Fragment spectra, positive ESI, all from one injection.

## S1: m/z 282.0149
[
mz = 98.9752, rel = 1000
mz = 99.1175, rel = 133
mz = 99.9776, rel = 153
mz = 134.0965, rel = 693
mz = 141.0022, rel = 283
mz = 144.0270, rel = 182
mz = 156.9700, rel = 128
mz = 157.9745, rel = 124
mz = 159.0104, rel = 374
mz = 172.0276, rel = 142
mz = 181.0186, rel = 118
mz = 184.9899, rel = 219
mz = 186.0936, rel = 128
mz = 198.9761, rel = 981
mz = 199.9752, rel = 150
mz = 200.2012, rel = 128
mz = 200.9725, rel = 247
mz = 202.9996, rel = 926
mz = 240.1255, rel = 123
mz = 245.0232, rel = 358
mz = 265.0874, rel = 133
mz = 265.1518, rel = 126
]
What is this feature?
Unassigned. RT = 117 s

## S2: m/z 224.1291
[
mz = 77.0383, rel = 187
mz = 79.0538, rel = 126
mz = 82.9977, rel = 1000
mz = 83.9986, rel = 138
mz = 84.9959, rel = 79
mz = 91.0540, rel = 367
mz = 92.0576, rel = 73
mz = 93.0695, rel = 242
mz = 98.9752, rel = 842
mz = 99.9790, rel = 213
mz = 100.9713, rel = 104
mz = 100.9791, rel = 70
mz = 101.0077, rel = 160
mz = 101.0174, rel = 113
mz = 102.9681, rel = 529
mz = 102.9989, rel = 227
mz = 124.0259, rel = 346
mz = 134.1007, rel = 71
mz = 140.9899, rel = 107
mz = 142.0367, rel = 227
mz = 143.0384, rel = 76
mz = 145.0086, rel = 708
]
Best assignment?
Best ion formula, uncertain: C12H18NO3+. Much of the strong signal is not assigned to this ion. RT = 118 s

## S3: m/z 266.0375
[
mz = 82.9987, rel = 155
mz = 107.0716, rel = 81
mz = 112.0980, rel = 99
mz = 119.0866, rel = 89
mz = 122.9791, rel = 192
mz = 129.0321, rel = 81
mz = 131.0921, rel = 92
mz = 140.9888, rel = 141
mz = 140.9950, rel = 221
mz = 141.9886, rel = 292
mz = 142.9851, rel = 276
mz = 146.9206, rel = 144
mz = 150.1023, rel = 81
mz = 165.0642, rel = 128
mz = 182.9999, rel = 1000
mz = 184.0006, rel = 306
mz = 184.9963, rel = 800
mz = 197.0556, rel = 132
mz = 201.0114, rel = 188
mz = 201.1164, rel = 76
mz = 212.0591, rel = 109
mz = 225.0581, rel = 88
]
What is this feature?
Not annotated. RT = 120 s

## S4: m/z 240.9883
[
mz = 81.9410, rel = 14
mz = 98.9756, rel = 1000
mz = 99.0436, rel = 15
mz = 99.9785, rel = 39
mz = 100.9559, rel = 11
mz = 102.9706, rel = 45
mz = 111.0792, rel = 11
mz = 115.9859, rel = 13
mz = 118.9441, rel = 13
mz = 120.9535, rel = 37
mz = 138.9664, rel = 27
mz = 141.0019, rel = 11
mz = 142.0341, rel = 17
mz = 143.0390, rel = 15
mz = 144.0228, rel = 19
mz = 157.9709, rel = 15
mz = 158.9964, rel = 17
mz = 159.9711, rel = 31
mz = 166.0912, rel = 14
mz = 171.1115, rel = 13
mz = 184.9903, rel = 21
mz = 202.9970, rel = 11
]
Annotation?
Reads as inorganic or metal-containing ion. Estimated probability 0.80. RT = 117 s

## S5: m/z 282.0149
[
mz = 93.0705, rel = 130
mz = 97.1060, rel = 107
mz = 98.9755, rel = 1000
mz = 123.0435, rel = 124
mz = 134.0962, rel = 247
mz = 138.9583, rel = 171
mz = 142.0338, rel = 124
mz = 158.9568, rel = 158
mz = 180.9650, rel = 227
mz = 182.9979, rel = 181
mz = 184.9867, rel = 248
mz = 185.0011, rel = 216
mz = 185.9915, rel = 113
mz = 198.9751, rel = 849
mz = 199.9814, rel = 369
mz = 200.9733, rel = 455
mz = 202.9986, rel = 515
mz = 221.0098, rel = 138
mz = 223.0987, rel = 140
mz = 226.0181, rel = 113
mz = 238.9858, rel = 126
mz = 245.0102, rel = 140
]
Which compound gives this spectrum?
Not annotated. RT = 118 s

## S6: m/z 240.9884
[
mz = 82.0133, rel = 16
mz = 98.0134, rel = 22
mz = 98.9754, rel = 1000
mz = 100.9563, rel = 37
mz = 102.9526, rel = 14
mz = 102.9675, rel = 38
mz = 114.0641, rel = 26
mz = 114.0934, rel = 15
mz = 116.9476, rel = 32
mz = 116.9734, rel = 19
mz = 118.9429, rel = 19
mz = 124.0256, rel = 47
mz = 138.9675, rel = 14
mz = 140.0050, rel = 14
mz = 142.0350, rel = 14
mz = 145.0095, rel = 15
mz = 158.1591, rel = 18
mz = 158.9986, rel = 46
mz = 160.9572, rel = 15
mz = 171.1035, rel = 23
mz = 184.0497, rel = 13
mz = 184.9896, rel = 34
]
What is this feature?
Reads as inorganic or metal-containing ion. Estimated probability 0.80. RT = 122 s

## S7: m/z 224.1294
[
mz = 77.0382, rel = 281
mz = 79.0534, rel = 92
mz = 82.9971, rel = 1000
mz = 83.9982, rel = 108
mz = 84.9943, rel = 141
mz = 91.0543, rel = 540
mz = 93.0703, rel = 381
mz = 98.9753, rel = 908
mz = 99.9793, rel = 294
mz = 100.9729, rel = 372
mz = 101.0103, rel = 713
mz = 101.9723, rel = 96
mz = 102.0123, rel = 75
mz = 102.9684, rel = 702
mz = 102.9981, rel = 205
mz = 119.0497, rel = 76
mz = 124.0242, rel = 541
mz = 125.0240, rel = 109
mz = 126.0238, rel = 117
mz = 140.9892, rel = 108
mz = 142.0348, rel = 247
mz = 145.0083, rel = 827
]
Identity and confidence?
Best ion formula, uncertain: C12H18NO3+. Much of the strong signal is not assigned to this ion. RT = 117 s

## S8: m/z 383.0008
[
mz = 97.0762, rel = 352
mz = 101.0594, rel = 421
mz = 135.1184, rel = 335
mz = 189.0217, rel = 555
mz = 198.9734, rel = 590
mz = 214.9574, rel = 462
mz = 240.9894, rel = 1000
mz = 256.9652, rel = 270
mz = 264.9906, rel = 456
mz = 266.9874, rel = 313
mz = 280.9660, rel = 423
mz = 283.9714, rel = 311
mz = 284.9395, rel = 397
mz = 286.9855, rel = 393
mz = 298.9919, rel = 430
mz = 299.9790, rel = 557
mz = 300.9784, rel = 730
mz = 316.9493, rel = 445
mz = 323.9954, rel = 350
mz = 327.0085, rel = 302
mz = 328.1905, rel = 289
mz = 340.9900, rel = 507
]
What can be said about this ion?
Losses from the precursor: C2H2O to 340.9900. Fragments with one fitting formula: 135.1184 C10H15+, 97.0762 C5H9N2+. RT = 123 s

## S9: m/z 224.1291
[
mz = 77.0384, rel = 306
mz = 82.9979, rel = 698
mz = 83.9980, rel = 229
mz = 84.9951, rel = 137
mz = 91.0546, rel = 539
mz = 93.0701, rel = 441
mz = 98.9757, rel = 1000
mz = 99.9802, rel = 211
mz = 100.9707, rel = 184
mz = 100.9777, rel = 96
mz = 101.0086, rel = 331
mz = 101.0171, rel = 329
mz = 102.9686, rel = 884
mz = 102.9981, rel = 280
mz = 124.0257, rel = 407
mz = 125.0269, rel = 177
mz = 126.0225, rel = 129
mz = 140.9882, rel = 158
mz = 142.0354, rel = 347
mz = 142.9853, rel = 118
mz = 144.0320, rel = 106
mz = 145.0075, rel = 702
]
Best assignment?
Best ion formula, uncertain: C12H18NO3+. Much of the strong signal is not assigned to this ion. RT = 122 s

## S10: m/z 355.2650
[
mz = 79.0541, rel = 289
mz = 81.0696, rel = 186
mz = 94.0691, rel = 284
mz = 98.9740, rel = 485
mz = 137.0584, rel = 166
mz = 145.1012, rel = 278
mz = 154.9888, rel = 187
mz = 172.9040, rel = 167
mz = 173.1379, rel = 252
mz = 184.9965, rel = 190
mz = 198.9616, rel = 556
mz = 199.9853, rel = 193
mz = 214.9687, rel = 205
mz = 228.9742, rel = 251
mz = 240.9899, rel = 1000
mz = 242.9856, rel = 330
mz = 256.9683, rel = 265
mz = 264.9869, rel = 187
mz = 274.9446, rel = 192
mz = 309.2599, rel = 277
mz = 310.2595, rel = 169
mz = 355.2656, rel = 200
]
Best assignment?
Best ion formula, uncertain: C24H35O2+. This spectrum alone may not be enough to confirm it. Much of the strong signal is not assigned to this ion. RT = 121 s

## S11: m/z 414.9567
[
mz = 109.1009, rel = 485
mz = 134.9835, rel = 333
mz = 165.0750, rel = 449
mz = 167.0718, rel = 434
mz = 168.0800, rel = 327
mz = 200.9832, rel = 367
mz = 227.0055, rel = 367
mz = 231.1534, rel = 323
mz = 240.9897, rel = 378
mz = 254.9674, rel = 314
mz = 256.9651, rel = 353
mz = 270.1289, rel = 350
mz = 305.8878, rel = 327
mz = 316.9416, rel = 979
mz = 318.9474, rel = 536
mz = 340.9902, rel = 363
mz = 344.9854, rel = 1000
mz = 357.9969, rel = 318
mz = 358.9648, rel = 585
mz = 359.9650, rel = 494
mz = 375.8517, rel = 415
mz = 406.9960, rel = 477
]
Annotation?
Fragments with one fitting formula: 167.0718 C9H11O3+, 109.1009 C8H13+. RT = 120 s

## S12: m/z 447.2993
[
mz = 100.1111, rel = 86
mz = 151.0759, rel = 93, id = C9H11O2+
mz = 171.1490, rel = 342, id = C9H19N2O+
mz = 191.0711, rel = 1000, id = C11H11O3+
mz = 197.1308, rel = 92
mz = 206.0827, rel = 192, id = C11H12NO3+
mz = 217.0877, rel = 84, id = C13H13O3+
mz = 240.1693, rel = 126
mz = 240.2083, rel = 104, id = C13H26N3O+
mz = 240.9897, rel = 114
mz = 241.1741, rel = 103
mz = 248.1304, rel = 670, id = C14H18NO3+
mz = 249.1342, rel = 239
mz = 274.8872, rel = 88
mz = 359.1977, rel = 97, id = C20H27N2O4+ (loss of C4H12N2)
mz = 390.2420, rel = 420, id = C21H32N3O4+ (loss of C3H7N)
mz = 391.2456, rel = 160
mz = 392.2547, rel = 271, id = C21H34N3O4+ (loss of C3H5N)
mz = 404.2578, rel = 614, id = C22H34N3O4+ (loss of C2H5N)
mz = 405.2679, rel = 93
mz = 418.2728, rel = 410, id = C23H36N3O4+ (loss of CH3N)
mz = 447.2995, rel = 761, id = precursor
]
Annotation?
Best ion formula, uncertain: C24H39N4O4+. Estimated probability 0.57. RT = 119 s

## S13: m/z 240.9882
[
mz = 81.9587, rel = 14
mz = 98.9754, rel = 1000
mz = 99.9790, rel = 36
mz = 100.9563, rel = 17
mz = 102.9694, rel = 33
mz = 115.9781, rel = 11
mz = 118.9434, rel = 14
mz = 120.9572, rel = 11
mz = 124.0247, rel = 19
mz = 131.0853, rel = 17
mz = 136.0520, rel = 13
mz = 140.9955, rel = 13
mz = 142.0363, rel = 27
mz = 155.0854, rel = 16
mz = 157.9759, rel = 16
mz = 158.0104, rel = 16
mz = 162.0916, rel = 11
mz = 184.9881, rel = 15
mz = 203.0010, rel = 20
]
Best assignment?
Reads as inorganic or metal-containing ion. Estimated probability 0.80. RT = 124 s

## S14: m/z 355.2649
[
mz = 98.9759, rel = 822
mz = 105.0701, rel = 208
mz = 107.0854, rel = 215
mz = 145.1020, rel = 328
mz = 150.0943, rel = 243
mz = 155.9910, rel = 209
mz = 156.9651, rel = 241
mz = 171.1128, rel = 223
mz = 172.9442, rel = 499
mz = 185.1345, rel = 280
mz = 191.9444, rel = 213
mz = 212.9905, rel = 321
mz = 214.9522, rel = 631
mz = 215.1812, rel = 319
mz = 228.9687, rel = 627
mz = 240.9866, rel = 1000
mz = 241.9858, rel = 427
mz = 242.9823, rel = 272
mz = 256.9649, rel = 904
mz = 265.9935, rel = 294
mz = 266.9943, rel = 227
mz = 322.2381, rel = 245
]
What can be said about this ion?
Best ion formula, uncertain: C24H35O2+. This spectrum alone may not be enough to confirm it. Much of the strong signal is not assigned to this ion. RT = 119 s

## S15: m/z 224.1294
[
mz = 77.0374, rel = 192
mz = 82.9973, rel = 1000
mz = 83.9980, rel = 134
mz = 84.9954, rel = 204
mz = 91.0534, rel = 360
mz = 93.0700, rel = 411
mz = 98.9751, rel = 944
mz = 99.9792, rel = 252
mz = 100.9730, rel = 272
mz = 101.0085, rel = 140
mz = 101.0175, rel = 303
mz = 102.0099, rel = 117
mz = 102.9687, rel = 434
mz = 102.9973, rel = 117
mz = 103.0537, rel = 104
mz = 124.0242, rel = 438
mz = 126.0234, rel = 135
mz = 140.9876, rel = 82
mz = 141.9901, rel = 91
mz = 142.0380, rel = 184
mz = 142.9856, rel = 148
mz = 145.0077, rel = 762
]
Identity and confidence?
Best ion formula, uncertain: C12H18NO3+. Much of the strong signal is not assigned to this ion. RT = 120 s

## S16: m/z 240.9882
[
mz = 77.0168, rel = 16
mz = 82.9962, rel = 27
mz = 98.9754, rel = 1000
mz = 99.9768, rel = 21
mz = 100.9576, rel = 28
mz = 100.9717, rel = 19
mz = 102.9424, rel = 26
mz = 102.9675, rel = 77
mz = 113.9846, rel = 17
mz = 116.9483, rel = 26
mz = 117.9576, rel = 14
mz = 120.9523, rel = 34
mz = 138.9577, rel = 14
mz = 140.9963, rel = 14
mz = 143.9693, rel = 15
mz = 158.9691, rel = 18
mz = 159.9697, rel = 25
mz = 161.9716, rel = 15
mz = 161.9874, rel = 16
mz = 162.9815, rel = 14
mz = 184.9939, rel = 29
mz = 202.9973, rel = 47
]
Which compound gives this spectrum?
Reads as inorganic or metal-containing ion. Estimated probability 0.80. RT = 121 s

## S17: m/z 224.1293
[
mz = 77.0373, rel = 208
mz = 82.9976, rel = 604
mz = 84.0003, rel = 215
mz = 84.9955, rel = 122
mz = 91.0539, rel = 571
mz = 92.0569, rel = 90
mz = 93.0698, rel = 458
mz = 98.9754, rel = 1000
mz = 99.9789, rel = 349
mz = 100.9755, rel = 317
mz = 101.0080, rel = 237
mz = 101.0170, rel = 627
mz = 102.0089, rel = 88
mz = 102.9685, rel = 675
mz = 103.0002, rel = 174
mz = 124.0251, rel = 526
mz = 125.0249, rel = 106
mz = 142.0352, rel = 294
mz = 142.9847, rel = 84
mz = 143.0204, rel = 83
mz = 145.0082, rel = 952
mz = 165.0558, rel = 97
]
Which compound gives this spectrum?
Best ion formula, uncertain: C12H18NO3+. Much of the strong signal is not assigned to this ion. RT = 123 s

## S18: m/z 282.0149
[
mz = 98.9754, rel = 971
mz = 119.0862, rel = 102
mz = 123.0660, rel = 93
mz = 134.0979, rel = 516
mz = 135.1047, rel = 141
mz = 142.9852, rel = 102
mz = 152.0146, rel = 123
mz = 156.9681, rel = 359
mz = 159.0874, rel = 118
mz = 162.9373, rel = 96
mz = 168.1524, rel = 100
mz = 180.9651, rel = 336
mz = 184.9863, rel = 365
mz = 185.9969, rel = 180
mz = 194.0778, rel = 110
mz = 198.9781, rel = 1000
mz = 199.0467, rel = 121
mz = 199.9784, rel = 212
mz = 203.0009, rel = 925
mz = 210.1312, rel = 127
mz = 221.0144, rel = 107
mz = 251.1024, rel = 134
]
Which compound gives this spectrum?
No confident match or formula. RT = 122 s

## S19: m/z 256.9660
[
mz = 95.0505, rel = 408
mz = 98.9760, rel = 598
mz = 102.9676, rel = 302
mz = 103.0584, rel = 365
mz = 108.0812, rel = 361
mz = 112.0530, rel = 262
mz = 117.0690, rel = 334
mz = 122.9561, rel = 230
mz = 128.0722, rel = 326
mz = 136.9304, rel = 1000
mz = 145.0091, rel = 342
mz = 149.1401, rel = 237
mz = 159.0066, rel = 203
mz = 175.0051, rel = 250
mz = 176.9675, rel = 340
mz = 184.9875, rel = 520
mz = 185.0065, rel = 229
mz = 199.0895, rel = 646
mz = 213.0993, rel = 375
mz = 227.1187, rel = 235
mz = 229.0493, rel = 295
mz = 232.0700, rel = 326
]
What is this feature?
Unknown. RT = 120 s

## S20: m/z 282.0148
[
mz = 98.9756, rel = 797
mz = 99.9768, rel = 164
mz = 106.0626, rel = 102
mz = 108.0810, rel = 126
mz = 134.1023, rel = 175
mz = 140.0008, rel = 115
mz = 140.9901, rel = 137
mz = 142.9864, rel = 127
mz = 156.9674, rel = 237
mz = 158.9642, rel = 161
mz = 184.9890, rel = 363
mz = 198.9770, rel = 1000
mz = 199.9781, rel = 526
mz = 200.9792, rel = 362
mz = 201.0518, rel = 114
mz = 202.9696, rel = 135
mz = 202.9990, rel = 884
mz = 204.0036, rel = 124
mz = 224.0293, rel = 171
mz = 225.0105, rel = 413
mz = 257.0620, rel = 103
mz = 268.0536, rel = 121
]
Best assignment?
Unassigned. RT = 120 s

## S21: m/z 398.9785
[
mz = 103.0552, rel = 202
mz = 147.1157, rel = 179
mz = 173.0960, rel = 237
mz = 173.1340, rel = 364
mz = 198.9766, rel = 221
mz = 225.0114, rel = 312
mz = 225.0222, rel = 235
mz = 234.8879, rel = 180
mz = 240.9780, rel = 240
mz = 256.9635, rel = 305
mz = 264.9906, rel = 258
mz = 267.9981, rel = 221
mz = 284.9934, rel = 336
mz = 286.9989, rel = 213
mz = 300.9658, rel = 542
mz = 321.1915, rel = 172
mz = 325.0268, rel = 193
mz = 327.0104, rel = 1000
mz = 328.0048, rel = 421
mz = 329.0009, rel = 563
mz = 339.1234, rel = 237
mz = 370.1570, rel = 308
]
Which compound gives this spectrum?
Fragments with one fitting formula: 173.1340 C13H17+, 103.0552 C8H7+. RT = 119 s

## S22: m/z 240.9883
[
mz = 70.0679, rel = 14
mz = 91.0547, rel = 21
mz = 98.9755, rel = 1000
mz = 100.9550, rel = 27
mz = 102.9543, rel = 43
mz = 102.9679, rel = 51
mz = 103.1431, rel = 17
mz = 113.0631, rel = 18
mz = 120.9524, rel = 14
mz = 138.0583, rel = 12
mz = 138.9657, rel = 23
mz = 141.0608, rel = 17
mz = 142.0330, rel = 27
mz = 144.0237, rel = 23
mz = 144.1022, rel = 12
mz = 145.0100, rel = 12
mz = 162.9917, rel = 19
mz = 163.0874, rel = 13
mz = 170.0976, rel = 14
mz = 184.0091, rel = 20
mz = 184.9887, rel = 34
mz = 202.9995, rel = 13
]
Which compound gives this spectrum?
Reads as inorganic or metal-containing ion. Estimated probability 0.80. RT = 119 s

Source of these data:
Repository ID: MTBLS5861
